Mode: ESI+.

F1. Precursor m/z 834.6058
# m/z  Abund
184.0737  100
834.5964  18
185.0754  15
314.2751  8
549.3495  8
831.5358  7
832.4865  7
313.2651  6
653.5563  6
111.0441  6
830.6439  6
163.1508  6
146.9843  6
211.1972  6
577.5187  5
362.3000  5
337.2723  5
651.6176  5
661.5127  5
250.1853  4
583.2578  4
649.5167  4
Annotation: Likely the lipid PC 40:6 (C48H84NO8P, [M+H]+). Confidence 0.75. RT 9.6 min.
Peaks: 834.5964: C48H85NO8P+ (precursor) | 661.5127: C37H74O7P+ | 577.5187: C37H69O4+ | 549.3495: C28H54O8P+ | 337.2723: C21H37O3+ | 146.9843: C4H4O4P+ | 111.0441: C6H7O2+

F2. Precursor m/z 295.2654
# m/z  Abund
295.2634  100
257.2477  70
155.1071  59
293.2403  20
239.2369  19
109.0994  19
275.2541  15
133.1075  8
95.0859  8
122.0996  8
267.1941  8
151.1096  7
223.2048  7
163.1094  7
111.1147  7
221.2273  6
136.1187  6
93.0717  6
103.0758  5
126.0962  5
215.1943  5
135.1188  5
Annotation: Best ion formula, uncertain: C19H35O2+. Confidence 0.68. RT 9.6 min.
Candidates for C19H34O2 [M+H]+, with the chance of each: Sterculic acid, CCCCCCCCC1=C(CCCCCCCC(=O)O)C1, p=0.10 | something else, p=0.90
Peaks: 295.2634: C19H35O2+ (precursor) | 257.2477: C16H33O2+ loss of C3H2 | 239.2369: C16H31O+ loss of C3H4O | 223.2048: C15H27O+ loss of C4H8O | 221.2273: C16H29+ loss of C3H6O2 | 155.1071: C9H15O2+ | 109.0994: C8H13+ | 103.0758: C5H11O2+ | 95.0859: C7H11+ | 93.0717: C7H9+

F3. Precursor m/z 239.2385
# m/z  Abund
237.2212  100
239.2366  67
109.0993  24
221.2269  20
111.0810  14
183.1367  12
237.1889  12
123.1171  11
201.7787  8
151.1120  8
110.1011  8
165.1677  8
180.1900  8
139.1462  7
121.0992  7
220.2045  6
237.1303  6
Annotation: Best ion formula, uncertain: C16H31O+. RT 9.7 min.

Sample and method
Source: Cyanobacteria
Mass spectrometer: maXis
Study design: A crude extract library of field-collected marine cyanobacteria from Panama and the Red Sea, profiled by LC-MS/MS for natural product discovery. Each run is a different field collection, with no designed comparison between groups.
Preparation in this study: Crude extracts of field-collected cyanobacteria analysed by LC-MS/MS on a Bruker maXis instrument.
Run details: material: field-collected marine cyanobacteria crude extract; method: maXis LC-MS/MS
Dataset: Marine Cyanobacteria of Panamanian and Red Sea Origin
